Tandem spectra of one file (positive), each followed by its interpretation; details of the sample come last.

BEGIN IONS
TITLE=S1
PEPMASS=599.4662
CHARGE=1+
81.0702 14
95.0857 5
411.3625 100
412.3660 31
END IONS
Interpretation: Likely formula C38H62O5 ([M+H]+, ion C38H63O5+). (p = 0.79). Observed at 374 s.
Possible structures for C38H62O5 [M+H]+ (probability): 13% CCC(CCC(C)C1CCC2C3C(=O)C=C4CC(OC(=O)CCCCCCCC(=O)O)CCC4(C)C3CCC12C)C(C)C (in silico); 6% CCCCCCCCCCCCC=CC12C(=O)OC3(C)OC4(C)OC(=O)C(=CC1CCCCCCCCCCCC)C4C32; 81% none of these
Fragment ions: m/z 411.3625 C29H47O+; m/z 95.0857 C7H11+; m/z 81.0702 C6H9+

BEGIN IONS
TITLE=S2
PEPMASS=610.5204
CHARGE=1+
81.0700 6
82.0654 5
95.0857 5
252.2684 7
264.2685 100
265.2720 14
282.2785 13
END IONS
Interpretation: Likely the lipid Cer 40:7;O2 (C40H67NO3, [M+H]+). (p = 0.78). Observed at 374 s.
Fragment ions: m/z 282.2785 C18H36NO+; m/z 264.2685 C18H34N+; m/z 252.2684 C17H34N+; m/z 95.0857 C7H11+; m/z 82.0654 C5H8N+; m/z 81.0700 C6H9+

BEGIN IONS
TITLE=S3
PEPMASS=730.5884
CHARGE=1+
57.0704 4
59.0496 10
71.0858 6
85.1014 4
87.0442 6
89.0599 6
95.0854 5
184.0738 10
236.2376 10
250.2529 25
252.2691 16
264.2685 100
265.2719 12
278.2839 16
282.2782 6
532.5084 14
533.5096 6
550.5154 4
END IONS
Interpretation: By mass alone: 89.0599 C4H9O2+, 87.0442 C4H7O2+, 71.0858 C5H11+, 59.0496 C3H7O+. No confident formula. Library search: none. Observed at 378 s.

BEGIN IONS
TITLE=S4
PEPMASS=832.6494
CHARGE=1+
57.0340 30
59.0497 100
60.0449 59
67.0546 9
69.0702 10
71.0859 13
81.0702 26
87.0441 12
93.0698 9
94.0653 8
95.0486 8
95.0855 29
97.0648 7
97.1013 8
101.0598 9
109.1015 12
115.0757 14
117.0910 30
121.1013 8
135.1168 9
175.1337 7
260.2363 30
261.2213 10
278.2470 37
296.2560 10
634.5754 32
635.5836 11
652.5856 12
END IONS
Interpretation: Neutral losses: C6H12O6 to 652.5856. By mass alone: 135.1168 C10H15+, 121.1013 C9H13+, 115.0757 C6H11O2+, 109.1015 C8H13+, 97.1013 C7H13+, 95.0855 C7H11+, 94.0653 C6H8N+, 93.0698 C7H9+, 87.0441 C4H7O2+, 81.0702 C6H9+, 71.0859 C5H11+, 69.0702 C5H9+, 67.0546 C5H7+, 60.0449 C2H6NO+, 59.0497 C3H7O+, 57.0340 C3H5O+. No confident formula. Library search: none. Observed at 378 s.

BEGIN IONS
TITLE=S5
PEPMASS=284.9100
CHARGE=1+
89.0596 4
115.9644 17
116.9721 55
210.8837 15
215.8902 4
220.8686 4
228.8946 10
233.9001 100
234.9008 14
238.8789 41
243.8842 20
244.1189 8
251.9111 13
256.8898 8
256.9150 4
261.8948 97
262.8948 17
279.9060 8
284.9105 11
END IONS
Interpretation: Reads as inorganic or metal-containing ion. (p = 0.80). Observed at 379 s.

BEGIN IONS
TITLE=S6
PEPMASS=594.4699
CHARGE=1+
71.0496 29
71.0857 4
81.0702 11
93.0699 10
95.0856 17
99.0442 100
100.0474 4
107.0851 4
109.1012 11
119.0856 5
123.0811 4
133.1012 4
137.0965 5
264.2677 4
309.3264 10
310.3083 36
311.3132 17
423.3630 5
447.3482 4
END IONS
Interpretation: By mass alone: 137.0965 C9H13O+, 109.1012 C8H13+, 95.0856 C7H11+, 93.0699 C7H9+, 81.0702 C6H9+, 71.0496 C4H7O+. No confident formula. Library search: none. Observed at 375 s.

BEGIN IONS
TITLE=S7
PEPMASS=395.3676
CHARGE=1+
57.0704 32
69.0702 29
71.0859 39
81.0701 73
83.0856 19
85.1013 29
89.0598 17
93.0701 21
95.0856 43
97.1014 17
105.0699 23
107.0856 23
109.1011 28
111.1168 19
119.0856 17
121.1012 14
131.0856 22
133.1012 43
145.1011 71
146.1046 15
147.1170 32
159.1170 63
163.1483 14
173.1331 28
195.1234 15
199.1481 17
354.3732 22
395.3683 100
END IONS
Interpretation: Likely formula C29H50O2 ([M+H-2H2O]+, ion C29H47+). Class: Steroids and steroid derivatives. (p = 0.85). Observed at 379 s.
Fragment ions: m/z 395.3683 precursor; m/z 199.1481 C15H19+; m/z 173.1331 C13H17+; m/z 163.1483 C12H19+; m/z 159.1170 C12H15+; m/z 147.1170 C11H15+; m/z 145.1011 C11H13+; m/z 133.1012 C10H13+; m/z 131.0856 C10H11+; m/z 121.1012 C9H13+; m/z 119.0856 C9H11+; m/z 111.1168 C8H15+; m/z 109.1011 C8H13+; m/z 107.0856 C8H11+; m/z 105.0699 C8H9+; m/z 97.1014 C7H13+; m/z 95.0856 C7H11+; m/z 93.0701 C7H9+; m/z 85.1013 C6H13+; m/z 83.0856 C6H11+; m/z 81.0701 C6H9+; m/z 71.0859 C5H11+; m/z 69.0702 C5H9+; m/z 57.0704 C4H9+

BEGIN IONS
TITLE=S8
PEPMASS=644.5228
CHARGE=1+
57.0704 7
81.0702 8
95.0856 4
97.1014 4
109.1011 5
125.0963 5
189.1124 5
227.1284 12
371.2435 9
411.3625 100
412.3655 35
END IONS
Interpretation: By mass alone: 81.0702 C6H9+, 57.0704 C4H9+. No confident formula. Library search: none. Observed at 374 s.

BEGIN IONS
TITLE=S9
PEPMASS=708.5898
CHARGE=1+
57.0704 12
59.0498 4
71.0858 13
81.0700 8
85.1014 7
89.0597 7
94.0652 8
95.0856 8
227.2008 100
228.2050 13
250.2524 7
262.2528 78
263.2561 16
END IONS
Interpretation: By mass alone: 95.0856 C7H11+, 94.0652 C6H8N+, 89.0597 C4H9O2+, 85.1014 C6H13+, 81.0700 C6H9+, 71.0858 C5H11+, 57.0704 C4H9+. No confident formula. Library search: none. Observed at 383 s.

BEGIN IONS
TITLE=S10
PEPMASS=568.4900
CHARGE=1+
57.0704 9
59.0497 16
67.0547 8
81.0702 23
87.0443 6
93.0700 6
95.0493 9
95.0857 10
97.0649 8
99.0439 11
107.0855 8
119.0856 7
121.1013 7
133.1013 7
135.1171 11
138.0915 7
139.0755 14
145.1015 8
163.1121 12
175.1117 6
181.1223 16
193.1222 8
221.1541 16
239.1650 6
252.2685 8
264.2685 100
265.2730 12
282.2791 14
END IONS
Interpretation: By mass alone: 163.1121 C11H15O+, 145.1015 C11H13+, 135.1171 C10H15+, 133.1013 C10H13+, 121.1013 C9H13+, 119.0856 C9H11+, 107.0855 C8H11+, 95.0857 C7H11+, 93.0700 C7H9+, 87.0443 C4H7O2+, 81.0702 C6H9+, 67.0547 C5H7+, 59.0497 C3H7O+, 57.0704 C4H9+. Ranked ion formulas (unconfirmed): C34H66NO5+ (score 0.36, explains 95%). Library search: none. Observed at 383 s.

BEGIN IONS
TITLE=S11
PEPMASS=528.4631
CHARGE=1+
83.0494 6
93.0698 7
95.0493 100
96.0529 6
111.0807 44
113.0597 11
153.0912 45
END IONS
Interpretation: Tentative composition C31H62NO5+. Another ion of the same compound would help confirm this. (p = 0.65). Observed at 376 s.
Fragment ions: m/z 153.0912 C9H13O2+; m/z 113.0597 C6H9O2+; m/z 111.0807 C7H11O+; m/z 95.0493 C6H7O+; m/z 93.0698 C7H9+; m/z 83.0494 C5H7O+

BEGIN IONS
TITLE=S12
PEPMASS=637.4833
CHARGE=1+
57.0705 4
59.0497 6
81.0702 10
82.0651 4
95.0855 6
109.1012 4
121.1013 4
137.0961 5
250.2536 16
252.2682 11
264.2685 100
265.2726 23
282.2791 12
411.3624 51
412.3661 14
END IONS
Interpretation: By mass alone: 95.0855 C7H11+, 81.0702 C6H9+, 59.0497 C3H7O+. No confident formula. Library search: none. Observed at 383 s.

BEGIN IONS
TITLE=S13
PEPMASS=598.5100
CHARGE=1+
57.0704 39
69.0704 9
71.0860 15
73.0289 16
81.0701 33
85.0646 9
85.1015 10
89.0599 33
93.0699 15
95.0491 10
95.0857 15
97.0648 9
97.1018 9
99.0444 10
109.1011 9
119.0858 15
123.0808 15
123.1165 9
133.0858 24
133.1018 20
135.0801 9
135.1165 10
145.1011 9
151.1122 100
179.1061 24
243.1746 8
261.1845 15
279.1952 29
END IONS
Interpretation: By mass alone: 151.1122 C10H15O+, 145.1011 C11H13+, 135.1165 C10H15+, 133.1018 C10H13+, 123.1165 C9H15+, 123.0808 C8H11O+, 119.0858 C9H11+, 109.1011 C8H13+, 99.0444 C5H7O2+, 97.1018 C7H13+, 95.0857 C7H11+, 93.0699 C7H9+, 89.0599 C4H9O2+, 85.1015 C6H13+, 81.0701 C6H9+, 73.0289 C3H5O2+, 71.0860 C5H11+, 69.0704 C5H9+, 57.0704 C4H9+. Often a marker: 89.0599 (polyethylene glycol unit); isomers are possible. No confident formula. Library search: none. Observed at 380 s.

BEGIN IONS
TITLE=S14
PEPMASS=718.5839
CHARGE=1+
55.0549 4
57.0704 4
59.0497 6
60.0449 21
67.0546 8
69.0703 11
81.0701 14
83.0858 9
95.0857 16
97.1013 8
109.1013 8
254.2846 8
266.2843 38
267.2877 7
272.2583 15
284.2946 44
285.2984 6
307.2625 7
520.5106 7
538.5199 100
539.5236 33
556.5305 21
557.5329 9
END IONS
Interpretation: A weak lead: HexCer 34:0;O3, C40H79NO9, [M+H]+. (p = 0.52). Observed at 375 s.
Fragment ions: m/z 556.5305 C34H70NO4+; m/z 538.5199 C34H68NO3+; m/z 520.5106 C34H66NO2+; m/z 307.2625 C20H35O2+; m/z 284.2946 C18H38NO+; m/z 272.2583 C16H34NO2+; m/z 266.2843 C18H36N+; m/z 254.2846 C17H36N+; m/z 109.1013 C8H13+; m/z 97.1013 C7H13+; m/z 95.0857 C7H11+; m/z 83.0858 C6H11+; m/z 81.0701 C6H9+; m/z 69.0703 C5H9+; m/z 67.0546 C5H7+; m/z 60.0449 C2H6NO+; m/z 59.0497 C3H7O+; m/z 57.0704 C4H9+; m/z 55.0549 C4H7+

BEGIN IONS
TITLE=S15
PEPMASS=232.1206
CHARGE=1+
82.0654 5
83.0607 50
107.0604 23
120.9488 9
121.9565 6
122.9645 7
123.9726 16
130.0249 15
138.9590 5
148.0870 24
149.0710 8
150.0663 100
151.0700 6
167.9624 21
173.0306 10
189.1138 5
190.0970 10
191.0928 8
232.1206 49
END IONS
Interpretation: Likely formula C11H13N5O ([M+H]+, ion C11H14N5O+). (p = 0.83). Observed at 380 s.
Fragment ions: m/z 232.1206 precursor; m/z 191.0928 C9H11N4O+ (loss of C2H3N); m/z 190.0970 C10H12N3O+ (loss of CH2N2); m/z 189.1138 C10H13N4+ (loss of HNCO); m/z 150.0663 C7H8N3O+ (loss of C4H6N2); m/z 149.0710 C8H9N2O+ (loss of C3H5N3); m/z 148.0870 C8H10N3+ (loss of C3H4N2O); m/z 107.0604 C6H7N2+; m/z 83.0607 C4H7N2+; m/z 82.0654 C5H8N+

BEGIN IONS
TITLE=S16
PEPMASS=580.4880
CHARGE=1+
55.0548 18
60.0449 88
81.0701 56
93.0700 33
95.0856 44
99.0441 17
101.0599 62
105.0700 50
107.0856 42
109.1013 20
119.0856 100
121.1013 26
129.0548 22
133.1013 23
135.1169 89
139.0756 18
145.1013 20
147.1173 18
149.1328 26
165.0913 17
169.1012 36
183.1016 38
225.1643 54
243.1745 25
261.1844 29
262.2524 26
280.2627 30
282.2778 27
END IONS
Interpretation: By mass alone: 169.1012 C13H13+, 149.1328 C11H17+, 147.1173 C11H15+, 145.1013 C11H13+, 135.1169 C10H15+, 133.1013 C10H13+, 121.1013 C9H13+, 119.0856 C9H11+, 109.1013 C8H13+, 107.0856 C8H11+, 105.0700 C8H9+, 95.0856 C7H11+, 93.0700 C7H9+, 81.0701 C6H9+, 60.0449 C2H6NO+, 55.0548 C4H7+. No confident formula. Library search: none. Observed at 377 s.

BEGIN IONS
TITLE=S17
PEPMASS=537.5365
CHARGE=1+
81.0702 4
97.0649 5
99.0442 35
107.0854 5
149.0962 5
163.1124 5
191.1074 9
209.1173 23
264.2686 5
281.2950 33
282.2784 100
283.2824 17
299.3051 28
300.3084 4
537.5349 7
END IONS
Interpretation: [M+H]+ of C34H68N2O2; a weak lead is N-[2-(hexadecanoylamino)ethyl]hexadecanamide, CCCCCCCCCCCCCCCC(=O)NCCNC(=O)CCCCCCCCCCCCCCC or something close to it. This scan alone may not settle the call. (p = 0.63). Observed at 374 s.
Possible structures for C34H68N2O2 [M+H]+ (probability): 63% N-[2-(hexadecanoylamino)ethyl]hexadecanamide, CCCCCCCCCCCCCCCC(=O)NCCNC(=O)CCCCCCCCCCCCCCC; 3% 2-hexyl-N-[2-(2-hexyldecanoylamino)ethyl]decanamide, CCCCCCCCC(CCCCCC)C(=O)NCCNC(=O)C(CCCCCC)CCCCCCCC; 34% none of these
Fragment ions: m/z 537.5349 precursor; m/z 299.3051 C18H39N2O+; m/z 282.2784 C18H36NO+; m/z 281.2950 C18H37N2+; m/z 264.2686 C18H34N+; m/z 163.1124 C11H15O+; m/z 149.0962 C10H13O+; m/z 107.0854 C8H11+; m/z 99.0442 C5H7O2+; m/z 97.0649 C6H9O+; m/z 81.0702 C6H9+

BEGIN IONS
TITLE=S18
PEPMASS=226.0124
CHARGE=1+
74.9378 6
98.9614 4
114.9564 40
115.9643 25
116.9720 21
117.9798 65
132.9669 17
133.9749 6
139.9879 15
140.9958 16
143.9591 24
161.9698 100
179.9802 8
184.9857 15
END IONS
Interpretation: Reads as inorganic or metal-containing ion. (p = 0.80). Observed at 381 s.

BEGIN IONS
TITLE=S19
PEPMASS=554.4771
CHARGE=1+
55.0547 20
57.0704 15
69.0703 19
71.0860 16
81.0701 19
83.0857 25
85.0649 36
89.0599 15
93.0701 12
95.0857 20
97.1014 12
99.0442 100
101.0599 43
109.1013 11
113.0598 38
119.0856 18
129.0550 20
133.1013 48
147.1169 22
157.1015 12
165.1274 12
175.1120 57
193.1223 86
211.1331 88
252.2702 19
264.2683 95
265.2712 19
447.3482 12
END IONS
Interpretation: Ranked ion formulas (unconfirmed): C33H64NO5+ (score 0.82, explains 96%). The first would be C33H60O5 as [M+NH4]+. Under C33H64NO5+: main product ions: 264.2683 C18H34N+, 252.2702 C17H34N+, 211.1331 C12H19O3+, 193.1223 C12H17O2+, 175.1120 C12H15O+, 165.1274 C11H17O+, 157.1015 C12H13+, 147.1169 C11H15+, 133.1013 C10H13+, 129.0550 C6H9O3+, 119.0856 C9H11+, 113.0598 C6H9O2+, 109.1013 C8H13+, 101.0599 C5H9O2+, 99.0442 C5H7O2+, 97.1014 C7H13+, 95.0857 C7H11+, 93.0701 C7H9+, 85.0649 C5H9O+, 83.0857 C6H11+, 81.0701 C6H9+, 71.0860 C5H11+, 69.0703 C5H9+, 57.0704 C4H9+, 55.0547 C4H7+. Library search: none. Observed at 384 s.

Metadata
Species: Homo sapiens
Instrument: Q Exactive
Sample: material: feces; extract: ethanol-water (9:1); method: C18 reverse phase, positive ESI, Q Exactive
Keywords: SEED, untargeted metabolomics, fecal
